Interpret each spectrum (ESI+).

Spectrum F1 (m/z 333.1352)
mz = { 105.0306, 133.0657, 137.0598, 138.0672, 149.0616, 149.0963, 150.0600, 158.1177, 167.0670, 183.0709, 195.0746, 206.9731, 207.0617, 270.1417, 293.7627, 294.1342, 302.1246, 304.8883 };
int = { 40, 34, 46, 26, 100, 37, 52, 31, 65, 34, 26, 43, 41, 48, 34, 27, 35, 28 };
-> Ion formula probably C18H21O6+. A better scan would help confirm this. Much of the strong signal is not assigned to this ion. Observed at 2.1 min.

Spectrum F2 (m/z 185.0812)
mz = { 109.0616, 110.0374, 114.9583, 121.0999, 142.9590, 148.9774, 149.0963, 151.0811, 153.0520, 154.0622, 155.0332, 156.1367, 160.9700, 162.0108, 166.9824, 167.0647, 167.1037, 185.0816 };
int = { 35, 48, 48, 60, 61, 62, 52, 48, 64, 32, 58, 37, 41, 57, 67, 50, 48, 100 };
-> Ion formula probably C9H13O4+. A better scan would help confirm this. Much of the strong signal is not assigned to this ion. Observed at 2.2 min.

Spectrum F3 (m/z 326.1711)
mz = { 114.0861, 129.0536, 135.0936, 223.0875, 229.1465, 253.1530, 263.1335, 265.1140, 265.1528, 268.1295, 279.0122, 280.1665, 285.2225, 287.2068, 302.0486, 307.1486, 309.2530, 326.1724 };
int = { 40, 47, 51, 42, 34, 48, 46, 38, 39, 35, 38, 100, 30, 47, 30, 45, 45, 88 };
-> Neutral losses: CH2O2 to 280.1665. Ion formula probably C15H24N3O5+. A better scan would help confirm this. Much of the strong signal is not assigned to this ion. Observed at 2.2 min.

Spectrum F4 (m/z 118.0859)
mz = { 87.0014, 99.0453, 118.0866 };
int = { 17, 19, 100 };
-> Ion formula probably C5H12NO2+. A better scan would help confirm this. Observed at 2.2 min.

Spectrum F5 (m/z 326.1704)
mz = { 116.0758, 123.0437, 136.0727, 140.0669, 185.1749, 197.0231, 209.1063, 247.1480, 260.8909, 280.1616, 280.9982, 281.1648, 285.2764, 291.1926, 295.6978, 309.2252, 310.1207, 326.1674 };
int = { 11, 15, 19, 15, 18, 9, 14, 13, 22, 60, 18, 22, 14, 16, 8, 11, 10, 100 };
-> Ion formula probably C15H24N3O5+. A better scan would help confirm this. Observed at 2.2 min.

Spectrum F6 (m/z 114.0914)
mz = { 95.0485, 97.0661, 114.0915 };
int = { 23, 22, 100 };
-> The ion is C6H12NO+. Observed at 2.2 min.

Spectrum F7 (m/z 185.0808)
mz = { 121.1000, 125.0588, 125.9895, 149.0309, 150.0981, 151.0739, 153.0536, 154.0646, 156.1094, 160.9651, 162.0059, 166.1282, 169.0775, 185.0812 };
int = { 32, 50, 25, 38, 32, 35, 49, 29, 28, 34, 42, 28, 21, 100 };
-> Neutral losses: CH4O to 153.0536, C2H4O2 to 125.0588. Fragments: 153.0536 C8H9O3+, 125.0588 C7H9O2+. C9H13O4+; most likely C9H12O4 as [M+H]+. No structure assigned. Observed at 2.2 min.

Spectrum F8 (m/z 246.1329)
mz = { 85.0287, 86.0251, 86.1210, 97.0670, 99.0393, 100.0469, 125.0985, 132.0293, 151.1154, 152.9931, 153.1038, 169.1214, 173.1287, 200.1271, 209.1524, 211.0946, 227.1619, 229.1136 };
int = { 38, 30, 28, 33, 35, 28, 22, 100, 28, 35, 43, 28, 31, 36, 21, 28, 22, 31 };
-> Neutral losses: H2O + NH3 to 211.0946, CH2O2 to 200.1271. Ion formula probably C11H20NO5+. This spectrum alone may not be enough to confirm it. Much of the strong signal is not assigned to this ion. Observed at 2.2 min.

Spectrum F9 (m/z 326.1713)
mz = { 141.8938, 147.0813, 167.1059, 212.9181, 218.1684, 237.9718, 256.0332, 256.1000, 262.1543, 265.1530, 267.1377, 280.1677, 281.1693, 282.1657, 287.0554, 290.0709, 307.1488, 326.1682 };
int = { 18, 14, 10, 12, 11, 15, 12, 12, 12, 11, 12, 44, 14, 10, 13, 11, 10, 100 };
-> Neutral losses: CH2O2 + H2O to 262.1543. Ion formula probably C15H24N3O5+. A better scan would help confirm this. Observed at 2.2 min.

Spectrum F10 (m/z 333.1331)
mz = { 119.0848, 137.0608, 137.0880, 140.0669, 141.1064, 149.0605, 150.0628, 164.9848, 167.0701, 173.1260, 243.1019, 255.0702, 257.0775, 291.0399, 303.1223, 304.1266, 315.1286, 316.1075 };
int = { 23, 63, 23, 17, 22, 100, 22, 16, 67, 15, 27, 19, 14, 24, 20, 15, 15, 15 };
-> Neutral losses: CH2O to 303.1223. Ion formula probably C18H21O6+. Estimated probability 0.57. Observed at 2.2 min.

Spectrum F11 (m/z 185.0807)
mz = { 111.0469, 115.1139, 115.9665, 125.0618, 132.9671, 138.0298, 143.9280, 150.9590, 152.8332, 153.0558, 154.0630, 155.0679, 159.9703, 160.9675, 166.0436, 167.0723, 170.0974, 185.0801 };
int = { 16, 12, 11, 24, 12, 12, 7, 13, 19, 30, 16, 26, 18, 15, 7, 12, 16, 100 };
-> C9H13O4+; most likely C9H12O4 as [M+H]+. No structure assigned. Observed at 2.3 min.

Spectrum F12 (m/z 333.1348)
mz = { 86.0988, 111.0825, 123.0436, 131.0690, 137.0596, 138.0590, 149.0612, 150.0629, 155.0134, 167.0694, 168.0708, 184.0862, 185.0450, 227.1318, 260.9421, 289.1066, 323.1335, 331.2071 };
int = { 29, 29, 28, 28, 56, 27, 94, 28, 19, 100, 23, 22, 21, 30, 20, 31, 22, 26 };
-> Ion formula probably C18H21O6+. A better scan would help confirm this. Observed at 2.3 min.

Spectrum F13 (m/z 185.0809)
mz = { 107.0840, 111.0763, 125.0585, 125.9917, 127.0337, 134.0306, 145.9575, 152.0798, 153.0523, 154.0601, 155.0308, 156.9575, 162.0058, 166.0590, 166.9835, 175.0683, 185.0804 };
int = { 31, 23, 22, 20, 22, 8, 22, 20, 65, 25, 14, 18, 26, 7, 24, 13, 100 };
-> Neutral losses: C2H4O2 to 125.0585. Peaks explained: 125.0585 C7H9O2+, 107.0840 C8H11+. Ion formula probably C9H13O4+. May be an in-source fragment. Much of the strong signal is not assigned to this ion. Observed at 2.3 min.

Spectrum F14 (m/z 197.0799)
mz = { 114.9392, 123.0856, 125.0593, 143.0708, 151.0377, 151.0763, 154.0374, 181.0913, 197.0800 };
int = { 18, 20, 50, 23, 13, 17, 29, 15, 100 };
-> Neutral losses: C2H6O to 151.0377. Fragments: 143.0708 C7H11O3+, 125.0593 C7H9O2+. Ion formula probably C10H13O4+. Estimated probability 0.82. Observed at 2.3 min.
Possible structures for C10H12O4 [M+H]+ (probability): Ethyl vanillate, CCOC(=O)c1ccc(O)c(OC)c1, p=0.13 | none of these, p=0.87

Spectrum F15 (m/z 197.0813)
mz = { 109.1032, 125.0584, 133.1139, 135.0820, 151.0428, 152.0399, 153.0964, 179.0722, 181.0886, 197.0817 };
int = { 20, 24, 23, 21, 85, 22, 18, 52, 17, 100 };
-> The ion is C10H13O4+. A better scan would help confirm this. Much of the strong signal is not assigned to this ion. Observed at 2.3 min.

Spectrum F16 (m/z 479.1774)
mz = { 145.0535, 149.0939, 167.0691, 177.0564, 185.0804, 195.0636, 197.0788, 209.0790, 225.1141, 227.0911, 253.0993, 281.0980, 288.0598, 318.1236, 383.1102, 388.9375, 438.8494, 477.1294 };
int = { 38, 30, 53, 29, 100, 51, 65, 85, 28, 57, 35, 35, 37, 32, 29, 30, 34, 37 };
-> Main product ions: 209.0790 C11H13O4+, 185.0804 C9H13O4+. [M+H]+ of C20H30O13; a weak lead is Kelampayoside A, COc1cc(OC2OC(COC3OCC(O)(CO)C3O)C(O)C(O)C2O)cc(OC)c1OC or something close to it. Observed at 2.3 min.

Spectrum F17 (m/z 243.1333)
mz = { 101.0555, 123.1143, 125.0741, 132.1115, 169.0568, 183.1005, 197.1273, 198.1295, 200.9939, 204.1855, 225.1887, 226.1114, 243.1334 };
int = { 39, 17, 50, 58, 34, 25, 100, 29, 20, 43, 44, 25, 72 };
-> Neutral losses: CH2O2 to 197.1273. The ion is C11H19N2O4+. A better scan would help confirm this. Much of the strong signal is not assigned to this ion. Observed at 2.3 min.

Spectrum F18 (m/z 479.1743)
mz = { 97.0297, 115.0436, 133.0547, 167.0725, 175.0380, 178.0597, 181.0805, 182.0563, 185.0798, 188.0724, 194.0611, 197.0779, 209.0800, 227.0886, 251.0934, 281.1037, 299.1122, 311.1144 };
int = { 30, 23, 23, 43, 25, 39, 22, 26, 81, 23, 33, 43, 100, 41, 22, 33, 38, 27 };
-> Neutral losses: C6H12O6 to 299.1122. Assigned ions: 299.1122 C14H19O7+, 281.1037 C14H17O6+, 209.0800 C11H13O4+, 185.0798 C9H13O4+. [M+H]+ of C20H30O13; a weak lead is Kelampayoside A, COc1cc(OC2OC(COC3OCC(O)(CO)C3O)C(O)C(O)C2O)cc(OC)c1OC or something close to it. Much of the strong signal is not assigned to this ion. Observed at 2.3 min.

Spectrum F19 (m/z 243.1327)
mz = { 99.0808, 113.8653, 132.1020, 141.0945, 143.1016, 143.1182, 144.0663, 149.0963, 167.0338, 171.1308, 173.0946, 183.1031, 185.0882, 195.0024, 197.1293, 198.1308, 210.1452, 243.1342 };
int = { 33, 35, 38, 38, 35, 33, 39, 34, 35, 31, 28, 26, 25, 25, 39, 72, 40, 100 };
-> The ion is C11H19N2O4+. A better scan would help confirm this. Much of the strong signal is not assigned to this ion. Observed at 2.4 min.

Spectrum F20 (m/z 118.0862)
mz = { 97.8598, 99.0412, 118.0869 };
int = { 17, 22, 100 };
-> Ion formula probably C5H12NO2+. A better scan would help confirm this. Observed at 2.5 min.

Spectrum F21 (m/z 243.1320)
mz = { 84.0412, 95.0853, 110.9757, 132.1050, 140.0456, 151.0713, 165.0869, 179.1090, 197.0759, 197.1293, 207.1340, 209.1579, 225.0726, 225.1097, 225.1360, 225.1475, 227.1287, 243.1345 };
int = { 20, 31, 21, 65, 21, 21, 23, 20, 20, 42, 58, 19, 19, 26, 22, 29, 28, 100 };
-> The ion is C11H19N2O4+. A better scan would help confirm this. Observed at 2.5 min.

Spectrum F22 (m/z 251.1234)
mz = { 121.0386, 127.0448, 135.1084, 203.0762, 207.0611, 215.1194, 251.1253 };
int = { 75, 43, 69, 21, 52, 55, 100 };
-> Ion formula probably C12H20NaO4+. A better scan would help confirm this. Observed at 2.5 min.

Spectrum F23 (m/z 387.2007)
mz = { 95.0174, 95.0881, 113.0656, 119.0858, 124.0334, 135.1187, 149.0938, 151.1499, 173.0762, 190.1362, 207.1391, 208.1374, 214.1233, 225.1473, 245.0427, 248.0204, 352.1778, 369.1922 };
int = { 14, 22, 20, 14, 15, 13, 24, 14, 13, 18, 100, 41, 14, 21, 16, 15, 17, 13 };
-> Neutral losses: H2O to 369.1922, C6H10O5 to 225.1473, C6H12O6 to 207.1391. Ion formula probably C19H31O8+. A better scan would help confirm this. Much of the strong signal is not assigned to this ion. Observed at 2.5 min.

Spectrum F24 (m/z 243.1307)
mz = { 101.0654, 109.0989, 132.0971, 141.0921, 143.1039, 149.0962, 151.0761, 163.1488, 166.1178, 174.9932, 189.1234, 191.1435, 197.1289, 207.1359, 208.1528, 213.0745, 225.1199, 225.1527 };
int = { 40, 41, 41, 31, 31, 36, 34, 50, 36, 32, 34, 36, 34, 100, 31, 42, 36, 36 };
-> Neutral losses: H2O to 225.1199. Low-mass fragments fit 163.1488 C12H19+. Observed at 2.5 min.

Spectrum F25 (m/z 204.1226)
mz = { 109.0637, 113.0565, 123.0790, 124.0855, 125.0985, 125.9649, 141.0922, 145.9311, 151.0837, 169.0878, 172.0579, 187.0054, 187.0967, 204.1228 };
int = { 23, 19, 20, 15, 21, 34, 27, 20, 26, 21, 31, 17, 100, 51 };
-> Neutral losses: NH3 to 187.0967. Assigned ions: 187.0967 C9H15O4+, 141.0922 C8H13O2+, 123.0790 C8H11O+, 109.0637 C7H9O+. Ion formula probably C9H18NO4+. Estimated probability 0.75. Observed at 2.6 min.

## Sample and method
Species: Homo sapiens
Mass spectrometer: maXis
This injection: treatment: personal products resumed; material: skin swab, Foot; clinical group: healthy; time: week 9; method: C18 positive ESI, maXis Q-TOF
Title: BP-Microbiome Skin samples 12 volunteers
